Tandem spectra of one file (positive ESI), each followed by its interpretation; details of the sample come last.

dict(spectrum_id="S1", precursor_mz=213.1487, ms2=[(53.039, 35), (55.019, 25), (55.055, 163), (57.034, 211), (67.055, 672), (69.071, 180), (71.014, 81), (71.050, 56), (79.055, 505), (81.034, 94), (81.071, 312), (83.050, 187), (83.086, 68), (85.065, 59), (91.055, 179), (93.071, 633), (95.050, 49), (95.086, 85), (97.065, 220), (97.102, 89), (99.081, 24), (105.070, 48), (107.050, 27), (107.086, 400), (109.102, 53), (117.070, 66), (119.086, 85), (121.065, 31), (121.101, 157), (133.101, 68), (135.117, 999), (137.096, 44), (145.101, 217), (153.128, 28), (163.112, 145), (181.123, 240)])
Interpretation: C12H21O3+; most likely C12H20O3 as [M+H]+. No structure assigned. Energy setting: 27.5.
Peaks:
  181.123 = C11H17O2+
  163.112 = C11H15O+
  145.101 = C11H13+
  137.096 = C9H13O+
  135.117 = C10H15+
  133.101 = C10H13+
  121.101 = C9H13+
  119.086 = C9H11+
  117.070 = C9H9+
  109.102 = C8H13+
  107.086 = C8H11+
  105.070 = C8H9+
  97.102 = C7H13+
  97.065 = C6H9O+
  95.086 = C7H11+
  95.050 = C6H7O+
  93.071 = C7H9+
  91.055 = C7H7+
  85.065 = C5H9O+
  83.086 = C6H11+
  83.050 = C5H7O+
  81.071 = C6H9+
  81.034 = C5H5O+
  79.055 = C6H7+
  71.050 = C4H7O+
  71.014 = C3H3O2+
  69.071 = C5H9+
  67.055 = C5H7+
  57.034 = C3H5O+
  55.055 = C4H7+

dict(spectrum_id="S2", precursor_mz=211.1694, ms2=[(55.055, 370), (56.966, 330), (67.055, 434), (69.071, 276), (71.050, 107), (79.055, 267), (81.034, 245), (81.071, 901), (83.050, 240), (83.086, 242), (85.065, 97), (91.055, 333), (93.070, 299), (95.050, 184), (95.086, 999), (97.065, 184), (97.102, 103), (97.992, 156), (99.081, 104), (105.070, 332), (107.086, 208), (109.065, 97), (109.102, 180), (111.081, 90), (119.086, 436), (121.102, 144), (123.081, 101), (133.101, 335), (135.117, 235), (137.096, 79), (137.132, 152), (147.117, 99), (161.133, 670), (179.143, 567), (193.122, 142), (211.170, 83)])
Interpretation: Tentatively the lipid FA 12:2 methyl ester (C13H22O2, [M+H]+). Energy setting: 27.5.
Peaks:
  211.170 = C13H23O2+ (precursor)
  179.143 = C12H19O+
  161.133 = C12H17+
  147.117 = C11H15+
  137.132 = C10H17+
  137.096 = C9H13O+
  135.117 = C10H15+
  133.101 = C10H13+
  123.081 = C8H11O+
  121.102 = C9H13+
  111.081 = C7H11O+
  109.102 = C8H13+
  109.065 = C7H9O+
  107.086 = C8H11+
  105.070 = C8H9+
  99.081 = C6H11O+
  97.102 = C7H13+
  97.065 = C6H9O+
  95.086 = C7H11+
  95.050 = C6H7O+
  93.070 = C7H9+
  91.055 = C7H7+
  85.065 = C5H9O+
  83.086 = C6H11+
  83.050 = C5H7O+
  81.071 = C6H9+
  81.034 = C5H5O+
  79.055 = C6H7+
  71.050 = C4H7O+
  69.071 = C5H9+
  67.055 = C5H7+
  55.055 = C4H7+

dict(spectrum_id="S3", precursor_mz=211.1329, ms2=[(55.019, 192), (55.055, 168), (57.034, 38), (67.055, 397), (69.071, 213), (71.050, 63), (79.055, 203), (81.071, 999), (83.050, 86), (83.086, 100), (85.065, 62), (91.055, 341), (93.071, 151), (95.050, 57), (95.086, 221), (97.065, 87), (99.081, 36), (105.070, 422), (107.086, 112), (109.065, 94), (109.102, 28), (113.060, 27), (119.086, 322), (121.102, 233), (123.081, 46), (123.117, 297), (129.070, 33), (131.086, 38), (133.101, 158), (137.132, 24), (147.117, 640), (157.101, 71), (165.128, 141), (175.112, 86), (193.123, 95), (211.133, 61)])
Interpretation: Tentatively the lipid FA 12:2;O2 (C12H20O4, [M+H-H2O]+). Energy setting: 27.5.
Peaks:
  211.133 = C12H19O3+ (precursor)
  193.123 = C12H17O2+
  175.112 = C12H15O+
  165.128 = C11H17O+
  157.101 = C12H13+
  147.117 = C11H15+
  133.101 = C10H13+
  123.117 = C9H15+
  123.081 = C8H11O+
  121.102 = C9H13+
  119.086 = C9H11+
  109.065 = C7H9O+
  107.086 = C8H11+
  105.070 = C8H9+
  97.065 = C6H9O+
  95.086 = C7H11+
  95.050 = C6H7O+
  93.071 = C7H9+
  91.055 = C7H7+
  85.065 = C5H9O+
  83.086 = C6H11+
  83.050 = C5H7O+
  81.071 = C6H9+
  79.055 = C6H7+
  71.050 = C4H7O+
  69.071 = C5H9+
  67.055 = C5H7+
  55.055 = C4H7+
  55.019 = C3H3O+

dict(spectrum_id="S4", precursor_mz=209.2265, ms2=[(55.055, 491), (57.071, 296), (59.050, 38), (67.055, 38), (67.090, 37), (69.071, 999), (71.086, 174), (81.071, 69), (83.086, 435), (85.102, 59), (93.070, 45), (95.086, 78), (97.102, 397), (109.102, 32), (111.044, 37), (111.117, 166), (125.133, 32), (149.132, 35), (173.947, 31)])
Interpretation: Tentative composition C15H29+. This spectrum alone may not be enough to confirm it. Energy setting: 27.5.
Peaks:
  111.117 = C8H15+
  97.102 = C7H13+
  95.086 = C7H11+
  85.102 = C6H13+
  83.086 = C6H11+
  81.071 = C6H9+
  71.086 = C5H11+
  69.071 = C5H9+
  57.071 = C4H9+
  55.055 = C4H7+

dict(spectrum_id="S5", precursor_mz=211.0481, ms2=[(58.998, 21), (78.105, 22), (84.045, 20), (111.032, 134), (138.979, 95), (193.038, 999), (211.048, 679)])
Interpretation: Tentative formulas, best first: C6H12ClN2O4+, score 0.18. Precursor loses H2O to 193.038. Energy setting: 27.5.

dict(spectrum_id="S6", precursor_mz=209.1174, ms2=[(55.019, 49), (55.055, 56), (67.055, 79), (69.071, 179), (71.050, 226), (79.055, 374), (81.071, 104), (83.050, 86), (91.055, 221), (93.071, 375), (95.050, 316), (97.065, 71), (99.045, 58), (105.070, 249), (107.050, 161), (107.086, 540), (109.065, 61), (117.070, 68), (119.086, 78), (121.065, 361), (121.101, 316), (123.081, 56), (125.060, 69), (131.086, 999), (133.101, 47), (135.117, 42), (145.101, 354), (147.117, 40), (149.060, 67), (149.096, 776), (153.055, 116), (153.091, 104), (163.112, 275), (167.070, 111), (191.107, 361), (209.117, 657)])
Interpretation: Tentatively 12-hydroxyjasmonic acid, O=C(O)CC1CCC(=O)C1CC=CCCO or a related isomer (C12H18O4, [M+H-H2O]+). Energy setting: 27.5.
Peaks:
  209.117 = C12H17O3+ (precursor)
  191.107 = C12H15O2+
  167.070 = C9H11O3+
  163.112 = C11H15O+
  153.091 = C9H13O2+
  153.055 = C8H9O3+
  149.096 = C10H13O+
  149.060 = C9H9O2+
  147.117 = C11H15+
  145.101 = C11H13+
  135.117 = C10H15+
  133.101 = C10H13+
  131.086 = C10H11+
  125.060 = C7H9O2+
  123.081 = C8H11O+
  121.101 = C9H13+
  121.065 = C8H9O+
  119.086 = C9H11+
  117.070 = C9H9+
  109.065 = C7H9O+
  107.086 = C8H11+
  107.050 = C7H7O+
  105.070 = C8H9+
  99.045 = C5H7O2+
  97.065 = C6H9O+
  95.050 = C6H7O+
  93.071 = C7H9+
  91.055 = C7H7+
  83.050 = C5H7O+
  81.071 = C6H9+
  79.055 = C6H7+
  71.050 = C4H7O+
  69.071 = C5H9+
  67.055 = C5H7+
  55.055 = C4H7+
  55.019 = C3H3O+
Ranked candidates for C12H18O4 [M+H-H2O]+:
  12-hydroxyjasmonic acid, O=C(O)CC1CCC(=O)C1CC=CCCO, p=23%
  4'-hydroxyjasmonic acid, CC(O)C=CCC1C(=O)CCC1CC(=O)O, p=6%
  not listed, p=71%

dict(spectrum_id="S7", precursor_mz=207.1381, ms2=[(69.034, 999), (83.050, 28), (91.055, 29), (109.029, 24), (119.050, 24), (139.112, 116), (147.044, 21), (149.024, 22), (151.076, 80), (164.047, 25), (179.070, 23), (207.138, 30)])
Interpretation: C13H19O2+; most likely C13H18O2 as [M+H]+. No structure assigned. Energy setting: 27.5.
Peaks:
  207.138 = C13H19O2+ (precursor)
  151.076 = C9H11O2+
  139.112 = C9H15O+
  69.034 = C4H5O+
Ranked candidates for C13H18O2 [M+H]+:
  alpha-3-Oxo-damascone, CC=CC(=O)C1C(C)=CC(=O)CC1(C)C, p=14%
  CC=CC(=O)C12OC(C=C1C)CC2(C)C, p=3%
  CC=CC(=O)C1C(C)(C)CC=C2OC21C, p=3%
  not listed, p=80%

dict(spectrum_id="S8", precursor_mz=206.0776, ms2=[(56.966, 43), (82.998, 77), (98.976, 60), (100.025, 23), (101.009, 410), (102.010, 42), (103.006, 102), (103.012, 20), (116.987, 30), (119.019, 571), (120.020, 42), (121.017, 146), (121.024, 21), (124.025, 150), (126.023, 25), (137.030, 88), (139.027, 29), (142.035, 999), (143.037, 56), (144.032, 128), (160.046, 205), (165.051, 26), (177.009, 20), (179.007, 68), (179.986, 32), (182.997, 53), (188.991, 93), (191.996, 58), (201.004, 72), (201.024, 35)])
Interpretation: Reads as magnesium adduct ion (MgC8H12N3O2+). Energy setting: 27.5.

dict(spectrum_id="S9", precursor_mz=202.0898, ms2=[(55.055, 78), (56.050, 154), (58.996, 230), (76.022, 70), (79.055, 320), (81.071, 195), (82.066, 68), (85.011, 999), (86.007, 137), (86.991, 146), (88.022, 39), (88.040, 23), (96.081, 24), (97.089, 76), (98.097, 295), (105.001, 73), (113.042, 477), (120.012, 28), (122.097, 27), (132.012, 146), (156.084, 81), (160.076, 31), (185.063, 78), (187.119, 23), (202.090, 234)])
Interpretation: C9H16NO2S+; most likely C9H15NO2S as [M+H]+. No structure assigned. Energy setting: 27.5.
Peaks:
  202.090 = C9H16NO2S+ (precursor)
  185.063 = C9H13O2S+
  156.084 = C8H14NS+
  132.012 = C4H6NO2S+
  113.042 = C6H9S+
  105.001 = C3H5O2S+
  98.097 = C6H12N+
  86.991 = C3H3OS+
  86.007 = C3H4NS+
  85.011 = C4H5S+
  82.066 = C5H8N+
  81.071 = C6H9+
  79.055 = C6H7+
  76.022 = C2H6NS+
  58.996 = C2H3S+
  56.050 = C3H6N+
  55.055 = C4H7+
Ranked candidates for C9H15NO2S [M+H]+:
  C=CCCCC1NC(C(=O)O)CS1 (in silico), p=14%
  not listed, p=86%

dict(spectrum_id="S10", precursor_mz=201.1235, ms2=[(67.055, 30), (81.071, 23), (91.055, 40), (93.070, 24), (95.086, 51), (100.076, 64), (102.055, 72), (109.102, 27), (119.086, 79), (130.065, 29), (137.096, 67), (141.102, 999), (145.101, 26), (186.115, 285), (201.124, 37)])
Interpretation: C9H17N2O3+; most likely C9H16N2O3 as [M+H]+. No structure assigned. Energy setting: 27.5.
Peaks:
  201.124 = C9H17N2O3+ (precursor)
  141.102 = C7H13N2O+
  102.055 = C4H8NO2+
  100.076 = C5H10NO+
  95.086 = C7H11+
  91.055 = C7H7+

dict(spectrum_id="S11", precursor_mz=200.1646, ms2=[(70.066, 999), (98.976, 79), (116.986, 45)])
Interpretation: C11H22NO2+; most likely C11H21NO2 as [M+H]+. No structure assigned. Energy setting: 27.5.
Peaks:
  70.066 = C4H8N+

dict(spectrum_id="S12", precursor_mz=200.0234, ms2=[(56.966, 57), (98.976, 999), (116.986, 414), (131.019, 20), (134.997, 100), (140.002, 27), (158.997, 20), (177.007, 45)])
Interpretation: Reads as inorganic or metal-containing ion. Energy setting: 27.5.

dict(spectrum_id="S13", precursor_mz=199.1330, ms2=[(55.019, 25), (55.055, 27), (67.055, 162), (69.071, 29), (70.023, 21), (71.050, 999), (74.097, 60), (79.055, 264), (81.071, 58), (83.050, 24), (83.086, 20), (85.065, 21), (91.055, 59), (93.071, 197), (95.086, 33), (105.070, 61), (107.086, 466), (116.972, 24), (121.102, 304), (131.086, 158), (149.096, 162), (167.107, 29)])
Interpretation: C11H19O3+; most likely C11H18O3 as [M+H]+. No structure assigned. Energy setting: 27.5.
Peaks:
  149.096 = C10H13O+
  131.086 = C10H11+
  121.102 = C9H13+
  107.086 = C8H11+
  105.070 = C8H9+
  93.071 = C7H9+
  91.055 = C7H7+
  81.071 = C6H9+
  79.055 = C6H7+
  71.050 = C4H7O+
  67.055 = C5H7+

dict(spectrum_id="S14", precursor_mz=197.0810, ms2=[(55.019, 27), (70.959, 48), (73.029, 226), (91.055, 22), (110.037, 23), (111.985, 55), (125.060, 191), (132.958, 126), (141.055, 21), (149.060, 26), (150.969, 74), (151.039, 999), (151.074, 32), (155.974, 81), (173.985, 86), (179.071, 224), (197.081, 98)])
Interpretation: [M+H]+ of C10H12O4; best candidate, uncertain: beta-Hydroxypropiovanillone, COc1cc(C(=O)CCO)ccc1O. Energy setting: 27.5.
Peaks:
  197.081 = C10H13O4+ (precursor)
  179.071 = C10H11O3+
  151.039 = C8H7O3+
  125.060 = C7H9O2+
  73.029 = C3H5O2+
Ranked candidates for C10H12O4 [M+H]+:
  beta-Hydroxypropiovanillone, COc1cc(C(=O)CCO)ccc1O, p=62%
  not listed, p=38%

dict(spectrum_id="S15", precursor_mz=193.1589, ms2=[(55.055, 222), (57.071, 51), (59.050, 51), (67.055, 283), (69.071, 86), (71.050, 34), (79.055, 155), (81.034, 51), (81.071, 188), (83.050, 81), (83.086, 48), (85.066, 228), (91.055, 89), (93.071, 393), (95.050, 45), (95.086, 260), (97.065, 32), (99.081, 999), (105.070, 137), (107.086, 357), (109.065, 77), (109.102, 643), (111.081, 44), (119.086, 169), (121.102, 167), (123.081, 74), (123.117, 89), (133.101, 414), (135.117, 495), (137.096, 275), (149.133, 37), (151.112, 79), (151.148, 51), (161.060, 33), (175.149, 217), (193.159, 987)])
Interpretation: C13H21O+; most likely C13H20O as [M+H]+. No structure assigned. Energy setting: 27.5.
Peaks:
  193.159 = C13H21O+ (precursor)
  175.149 = C13H19+
  151.148 = C11H19+
  151.112 = C10H15O+
  137.096 = C9H13O+
  135.117 = C10H15+
  133.101 = C10H13+
  123.117 = C9H15+
  123.081 = C8H11O+
  121.102 = C9H13+
  119.086 = C9H11+
  111.081 = C7H11O+
  109.102 = C8H13+
  109.065 = C7H9O+
  107.086 = C8H11+
  105.070 = C8H9+
  99.081 = C6H11O+
  95.086 = C7H11+
  95.050 = C6H7O+
  93.071 = C7H9+
  91.055 = C7H7+
  85.066 = C5H9O+
  83.086 = C6H11+
  83.050 = C5H7O+
  81.071 = C6H9+
  81.034 = C5H5O+
  79.055 = C6H7+
  69.071 = C5H9+
  67.055 = C5H7+
  59.050 = C3H7O+
  57.071 = C4H9+
  55.055 = C4H7+
Ranked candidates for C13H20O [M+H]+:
  Ionone, CC(=O)C=CC1C(C)=CCCC1(C)C, p=13%
  pseudoionone, CC(=O)C=CC=C(C)CCC=C(C)C, p=13%
  Edulan II, CC1CC=C2C(C)(C)CC=CC2(C)O1, p=3%
  not listed, p=71%

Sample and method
Study organism: Robinia pseudoacacia
Acquired on: Q Exactive
Title: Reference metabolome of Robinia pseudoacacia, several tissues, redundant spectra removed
